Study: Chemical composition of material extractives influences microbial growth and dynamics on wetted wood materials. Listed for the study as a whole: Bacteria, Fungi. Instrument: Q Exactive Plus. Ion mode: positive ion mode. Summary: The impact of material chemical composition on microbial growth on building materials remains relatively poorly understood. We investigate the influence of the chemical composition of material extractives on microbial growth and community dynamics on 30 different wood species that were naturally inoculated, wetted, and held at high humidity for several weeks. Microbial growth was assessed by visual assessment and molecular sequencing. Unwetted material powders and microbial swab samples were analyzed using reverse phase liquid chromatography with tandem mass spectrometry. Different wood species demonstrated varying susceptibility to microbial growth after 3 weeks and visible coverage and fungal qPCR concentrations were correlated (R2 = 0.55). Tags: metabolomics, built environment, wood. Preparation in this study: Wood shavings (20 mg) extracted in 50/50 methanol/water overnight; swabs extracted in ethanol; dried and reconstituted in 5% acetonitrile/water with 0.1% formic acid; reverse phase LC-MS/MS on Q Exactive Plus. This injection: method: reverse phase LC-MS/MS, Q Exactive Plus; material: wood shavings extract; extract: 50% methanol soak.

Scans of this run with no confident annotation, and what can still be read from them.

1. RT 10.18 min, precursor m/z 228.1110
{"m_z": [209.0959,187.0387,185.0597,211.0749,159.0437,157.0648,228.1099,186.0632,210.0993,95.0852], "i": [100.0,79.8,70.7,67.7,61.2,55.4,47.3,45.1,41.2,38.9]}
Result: Best ion formula, uncertain: C15H15O2+. What was isolated is the M+1 isotope of that ion.

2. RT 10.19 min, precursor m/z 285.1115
{"m_z": [253.0854,225.0906,185.0594,221.0594,285.1115,161.0594,254.0896,59.0493,186.0628,239.0696], "i": [100.0,47.8,27.5,17.4,13.8,12.1,11.5,8.7,6.0,5.8], "assignment": ["C16H13O3+ (loss of CH4O)","C15H13O2+ (loss of C2H4O2)","C12H9O2+ (loss of C5H8O2)","C15H9O2+ (loss of C2H8O2)","C17H17O4+ precursor","C10H9O2+ (loss of C7H8O2)","","C3H7O+","","C15H11O3+ (loss of C2H6O)"]}
Result: Composition C17H17O4+; not identified further. This scan alone may not settle the call.

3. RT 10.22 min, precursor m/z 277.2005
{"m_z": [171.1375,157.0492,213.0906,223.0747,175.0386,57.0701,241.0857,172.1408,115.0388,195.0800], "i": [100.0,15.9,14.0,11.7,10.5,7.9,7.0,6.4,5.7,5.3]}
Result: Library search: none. Candidate ion formulas, none certain: C14H29O5+ (score 0.13, explains 41%). Small ions: 57.0701 C4H9+.

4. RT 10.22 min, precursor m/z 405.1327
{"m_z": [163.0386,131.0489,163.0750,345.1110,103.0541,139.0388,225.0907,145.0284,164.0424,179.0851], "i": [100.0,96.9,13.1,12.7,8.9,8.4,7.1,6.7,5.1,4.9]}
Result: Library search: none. Candidate ion formulas, none certain: C16H25N2O8S+ (score 0.09, explains 100%). Neutral losses: C2H4O2 to 345.1110. Small ions: 103.0541 C8H7+.

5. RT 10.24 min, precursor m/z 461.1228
{"m_z": [239.0699,365.0805,252.0775,163.0385,267.0649,393.0763,337.0858,383.0911,249.0545,223.0756], "i": [100.0,58.0,54.5,44.1,42.8,30.0,26.1,23.4,20.8,18.3], "assignment": ["C15H11O3+","C24H13O4+ (loss of C2H8O4)","","C9H7O3+","C16H11O4+ (loss of C10H10O4)","C25H13O5+ (loss of CH8O3)","C23H13O3+ (loss of C3H8O5)","C24H15O5+ (loss of C2H6O3)","C16H9O3+","C15H11O2+"]}
Result: Best ion formula, uncertain: C26H21O8+.

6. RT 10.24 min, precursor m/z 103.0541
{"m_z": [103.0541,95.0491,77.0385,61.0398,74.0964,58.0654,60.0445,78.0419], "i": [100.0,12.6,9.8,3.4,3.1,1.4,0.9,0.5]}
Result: Composition C8H7+; not identified further. Another ion of the same compound would help confirm this.

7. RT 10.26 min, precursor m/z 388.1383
{"m_z": [131.0490,161.0595,103.0541,149.0233,135.0438,132.0524,201.0544,255.0650,162.0620,151.0387], "i": [100.0,64.6,23.2,5.8,5.1,5.0,4.6,4.3,3.8,3.3], "assignment": ["C9H7O+","C10H9O2+","C8H7+","C8H5O3+","C8H7O2+","","C12H9O3+ (loss of C8H13NO4)","C15H11O4+ (loss of C5H11NO3)","",""]}
Result: Best ion formula, uncertain: C20H22NO7+.

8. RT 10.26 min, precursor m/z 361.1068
{"m_z": [75.0260,241.0854,235.0755,275.0702,305.0810,285.0912,223.0750,329.0789,315.1002,301.0858], "i": [100.0,69.0,42.5,42.4,39.0,37.4,34.1,29.7,28.0,26.3], "assignment": ["","C15H13O3+ (loss of C7H4O2)","C16H11O2+ (loss of C6H6O3)","C18H11O3+ (loss of C4H6O2)","C19H13O4+ (loss of C3H4O)","C20H13O2+ (loss of C2H4O3)","C15H11O2+ (loss of C7H6O3)","C21H13O4+ (loss of CH4O)","C21H15O3+ (loss of CH2O2)","C20H13O3+ (loss of C2H4O2)"]}
Result: Likely formula C22H16O5 ([M+H]+, ion C22H17O5+).
Chance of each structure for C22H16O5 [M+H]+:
  19% 3-O-methylwailupemycin G, COc1cc(-c2c(-c3ccccc3)cc(O)c3c(O)cccc23)oc(=O)c1
  10% 3',6'-dimethoxyspiro[2-benzofuran-3,9'-xanthene]-1-one, COc1ccc2c(c1)Oc1cc(OC)ccc1C21OC(=O)c2ccccc21
  7% Cc1c(O)ccc2c1Oc1c(ccc(O)c1C)C21OC(=O)c2ccccc21
  7% CC1C=CC2=C(C=C1)C1(OC2=O)c2ccc(O)cc2Oc2cc(O)ccc21
  4% COc1ccc2c(c1)Oc1c(ccc(O)c1C)C21OC(=O)c2ccccc21
  53% not listed

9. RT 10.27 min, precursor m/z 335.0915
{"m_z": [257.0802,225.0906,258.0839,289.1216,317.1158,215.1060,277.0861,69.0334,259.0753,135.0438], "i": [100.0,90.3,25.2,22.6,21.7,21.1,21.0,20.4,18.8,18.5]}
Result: Best ion formula, uncertain: C20H15O5+.

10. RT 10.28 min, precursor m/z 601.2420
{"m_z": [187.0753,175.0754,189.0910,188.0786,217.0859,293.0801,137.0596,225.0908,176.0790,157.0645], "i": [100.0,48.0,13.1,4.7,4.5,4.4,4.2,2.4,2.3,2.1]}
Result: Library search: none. Candidate ion formulas, none certain: C23H41N2O16+ (score 0.11, explains 100%).

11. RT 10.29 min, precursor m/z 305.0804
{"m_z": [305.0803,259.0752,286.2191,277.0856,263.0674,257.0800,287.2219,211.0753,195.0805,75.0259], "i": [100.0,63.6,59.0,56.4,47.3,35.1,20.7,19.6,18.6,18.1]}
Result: Composition C19H13O4+; not identified further.

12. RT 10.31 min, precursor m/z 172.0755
{"m_z": [131.0490,172.0753,103.0540,132.0524,143.0492], "i": [100.0,95.1,18.6,7.4,5.9], "assignment": ["C9H7O+ (loss of C2H3N)","C11H10NO+ precursor","C8H7+ (loss of C3H3NO)","","C10H7O+ (loss of CH3N)"]}
Result: Best ion formula, uncertain: C11H10NO+.

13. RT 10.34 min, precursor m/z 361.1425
{"m_z": [305.0802,277.0854,259.0749,287.0697,306.0837,249.0904,151.0751,278.0888,260.0783,231.0802], "i": [100.0,65.4,51.8,15.5,10.8,9.6,5.4,5.3,4.8,3.9], "assignment": ["C19H13O4+ (loss of C4H8)","C18H13O3+ (loss of C5H8O)","C18H11O2+ (loss of C5H10O2)","C19H11O3+ (loss of C4H10O)","","C17H13O2+ (loss of C6H8O2)","C9H11O2+","","",""]}
Result: Best ion formula, uncertain: C23H21O4+.
Chance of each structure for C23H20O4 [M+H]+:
  12% Cc1coc2c1c1c(c3oc(=O)cc(-c4ccccc4)c32)CCC(C)(C)O1
  88% not listed

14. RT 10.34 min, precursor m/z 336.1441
{"m_z": [225.0908,241.0855,193.0494,269.0803,197.0958,69.0335,210.0673,215.1067,213.0910,201.0911], "i": [100.0,50.0,42.7,23.2,19.9,19.8,17.2,14.2,12.4,11.7], "assignment": ["C15H13O2+ (loss of C2H9NO4)","C15H13O3+ (loss of C2H9NO3)","C10H9O4+ (loss of C7H13NO2)","C16H13O4+ (loss of CH9NO2)","C14H13O+ (loss of C3H9NO5)","C4H5O+","","C14H15O2+ (loss of C3H7NO4)","C14H13O2+ (loss of C3H9NO4)","C13H13O2+ (loss of C4H9NO4)"]}
Result: Best ion formula, uncertain: C17H22NO6+.

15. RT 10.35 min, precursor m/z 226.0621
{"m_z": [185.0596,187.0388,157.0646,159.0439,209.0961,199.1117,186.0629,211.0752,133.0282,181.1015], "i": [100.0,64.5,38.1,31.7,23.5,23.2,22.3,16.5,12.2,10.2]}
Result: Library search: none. Candidate ion formulas, none certain: C12H8N3O2+ (score 0.24, explains 47%).

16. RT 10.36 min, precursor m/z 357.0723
{"m_z": [161.0956,249.1841,177.0903,116.1069,176.1191,250.1884,187.0743,191.0338,75.0259,135.0438], "i": [100.0,62.3,57.8,41.0,33.4,13.5,12.0,10.8,10.7,10.4], "assignment": ["C11H13O+ (loss of C6H5KO5)","","C11H13O2+ (loss of C6H5KO4)","","","","","C10H7O4+ (loss of C7H11KO2)","","C8H7O2+"]}
Result: Best ion formula, uncertain: C17H18KO6+. Another ion of the same compound would help confirm this.

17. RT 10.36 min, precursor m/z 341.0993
{"m_z": [137.0594,187.0750,341.0984,291.1008,100.1119,217.0848,189.0908,101.0708,75.0260,263.1060], "i": [100.0,46.7,40.9,39.0,33.2,25.1,24.9,23.0,21.0,20.3], "assignment": ["C8H9O2+","C12H11O2+ (loss of C7H6O4)","C19H17O6+ precursor","","","C13H13O3+ (loss of C6H4O3)","C12H13O2+ (loss of C7H4O4)","","","C18H15O2+ (loss of CH2O4)"]}
Result: Best ion formula, uncertain: C19H17O6+. This scan alone may not settle the call.

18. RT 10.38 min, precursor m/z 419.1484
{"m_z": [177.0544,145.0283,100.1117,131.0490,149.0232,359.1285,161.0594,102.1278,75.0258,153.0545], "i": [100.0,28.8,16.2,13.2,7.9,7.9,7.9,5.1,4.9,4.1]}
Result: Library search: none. Candidate ion formulas, none certain: C17H27N2O8S+ (score 0.09, explains 97%). Small ions: 102.1278 C6H16N+, 100.1117 C6H14N+.

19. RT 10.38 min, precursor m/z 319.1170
{"m_z": [193.0492,225.0906,241.0853,210.0672,213.0907,269.0803,197.0959,201.0907,69.0334,163.0385], "i": [100.0,97.7,89.2,40.6,26.4,25.6,25.1,18.5,16.4,16.1], "assignment": ["C10H9O4+ (loss of C7H10O2)","C15H13O2+ (loss of C2H6O4)","C15H13O3+ (loss of C2H6O3)","","C14H13O2+ (loss of C3H6O4)","C16H13O4+ (loss of CH6O2)","C14H13O+ (loss of C3H6O5)","C13H13O2+ (loss of C4H6O4)","C4H5O+","C9H7O3+ (loss of C8H12O3)"]}
Result: Likely formula C17H18O6 ([M+H]+, ion C17H19O6+).

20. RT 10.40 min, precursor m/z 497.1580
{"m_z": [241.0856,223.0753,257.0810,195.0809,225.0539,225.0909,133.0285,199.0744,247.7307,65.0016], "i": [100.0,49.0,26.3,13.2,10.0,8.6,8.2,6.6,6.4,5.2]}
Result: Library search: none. Candidate ion formulas, none certain: C30H25O7+ (score 0.14, explains 90%).

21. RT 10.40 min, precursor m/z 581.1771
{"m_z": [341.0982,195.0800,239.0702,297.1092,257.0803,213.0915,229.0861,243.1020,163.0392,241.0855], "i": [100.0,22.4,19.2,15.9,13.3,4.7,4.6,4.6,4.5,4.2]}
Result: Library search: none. Candidate ion formulas, none certain: C27H34O12P+ (score 0.16, explains 96%).

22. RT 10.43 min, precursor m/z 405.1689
{"m_z": [289.0856,317.0807,349.1058,131.0490,163.0392,88.0756,331.1305,137.0595,251.1069,241.0850], "i": [100.0,59.9,50.9,50.5,34.7,33.3,25.7,21.8,19.2,18.4], "assignment": ["C19H13O3+ (loss of C6H12O2)","C20H13O4+ (loss of C5H12O)","C21H17O5+ (loss of C4H8)","C9H7O+","C9H7O3+","","C22H19O3+ (loss of C3H6O2)","C8H9O2+","C17H15O2+ (loss of C8H10O3)","C15H13O3+ (loss of C10H12O2)"]}
Result: Best ion formula, uncertain: C25H25O5+.

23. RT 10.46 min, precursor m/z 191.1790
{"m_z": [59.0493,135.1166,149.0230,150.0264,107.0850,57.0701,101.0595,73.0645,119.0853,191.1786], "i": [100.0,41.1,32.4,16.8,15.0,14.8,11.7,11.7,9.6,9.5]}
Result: Composition C14H23+; not identified further. Possibly formed in the source. Much of the strong signal is not assigned to this ion.

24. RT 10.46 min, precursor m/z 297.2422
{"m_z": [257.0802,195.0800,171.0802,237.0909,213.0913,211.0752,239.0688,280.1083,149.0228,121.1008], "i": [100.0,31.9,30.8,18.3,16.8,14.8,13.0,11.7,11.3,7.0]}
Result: Best ion formula, uncertain: C18H33O3+. This scan alone may not settle the call. Much of the strong signal is not assigned to this ion.

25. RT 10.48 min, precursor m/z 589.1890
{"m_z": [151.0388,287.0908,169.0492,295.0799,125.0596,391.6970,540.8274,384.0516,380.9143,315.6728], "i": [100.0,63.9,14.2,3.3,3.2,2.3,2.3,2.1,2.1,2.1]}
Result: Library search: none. Candidate ion formulas, none certain: C27H34NaO13+ (score 0.21, explains 78%).

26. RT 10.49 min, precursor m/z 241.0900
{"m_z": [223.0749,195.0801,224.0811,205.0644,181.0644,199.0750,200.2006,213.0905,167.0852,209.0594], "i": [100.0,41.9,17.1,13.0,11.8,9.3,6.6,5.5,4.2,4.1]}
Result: Probably not a sample metabolite as such: calcium adduct ion, CaC14H17O+.

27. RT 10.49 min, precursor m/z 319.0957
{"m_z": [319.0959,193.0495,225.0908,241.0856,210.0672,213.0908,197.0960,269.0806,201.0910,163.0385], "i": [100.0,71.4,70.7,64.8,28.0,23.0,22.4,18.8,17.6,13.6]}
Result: Best ion formula, uncertain: C20H15O4+.

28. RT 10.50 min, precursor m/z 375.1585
{"m_z": [319.0960,287.0698,259.0751,320.0994,304.0727,291.1011,165.0910,137.0597,277.0856,135.1169], "i": [100.0,16.5,13.1,12.7,8.6,5.0,4.9,3.3,3.3,3.1], "assignment": ["C20H15O4+ (loss of C4H8)","C19H11O3+ (loss of C5H12O)","C18H11O2+ (loss of C6H12O2)","","","C19H15O3+ (loss of C5H8O)","C10H13O2+","","",""]}
Result: Best ion formula, uncertain: C24H23O4+.

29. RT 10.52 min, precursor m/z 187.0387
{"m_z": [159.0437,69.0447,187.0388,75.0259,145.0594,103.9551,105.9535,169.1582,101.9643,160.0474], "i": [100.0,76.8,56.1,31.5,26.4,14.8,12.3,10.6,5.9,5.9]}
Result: Best ion formula, uncertain: C11H7O3+.

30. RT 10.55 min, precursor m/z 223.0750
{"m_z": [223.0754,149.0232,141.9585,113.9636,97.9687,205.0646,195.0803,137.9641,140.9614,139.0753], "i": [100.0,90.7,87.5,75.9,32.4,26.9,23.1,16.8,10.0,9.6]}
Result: Likely formula C15H10O2 ([M+H]+, ion C15H11O2+). Much of the strong signal is not assigned to this ion.

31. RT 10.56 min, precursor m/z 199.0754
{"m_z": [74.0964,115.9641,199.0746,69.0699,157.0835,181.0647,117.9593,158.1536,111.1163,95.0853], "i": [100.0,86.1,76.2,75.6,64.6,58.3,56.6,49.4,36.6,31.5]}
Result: Likely formula C13H10O2 ([M+H]+, ion C13H11O2+).

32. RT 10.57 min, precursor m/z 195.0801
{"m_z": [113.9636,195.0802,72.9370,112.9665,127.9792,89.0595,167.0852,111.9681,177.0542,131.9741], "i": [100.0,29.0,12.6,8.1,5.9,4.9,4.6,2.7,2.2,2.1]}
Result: Best ion formula, uncertain: C14H11O+. Possibly formed in the source. Much of the strong signal is not assigned to this ion.

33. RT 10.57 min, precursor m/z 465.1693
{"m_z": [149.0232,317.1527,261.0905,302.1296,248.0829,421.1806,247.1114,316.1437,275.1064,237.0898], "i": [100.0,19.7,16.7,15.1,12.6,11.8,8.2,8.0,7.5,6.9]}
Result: Probably not a sample metabolite as such: calcium adduct ion, CaC18H35NO8S+.

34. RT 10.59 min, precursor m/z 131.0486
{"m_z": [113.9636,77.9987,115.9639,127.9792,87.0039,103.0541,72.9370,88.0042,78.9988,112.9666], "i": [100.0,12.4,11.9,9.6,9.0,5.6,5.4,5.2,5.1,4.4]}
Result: Best ion formula, uncertain: C9H7O+. Possibly formed in the source. Much of the strong signal is not assigned to this ion.
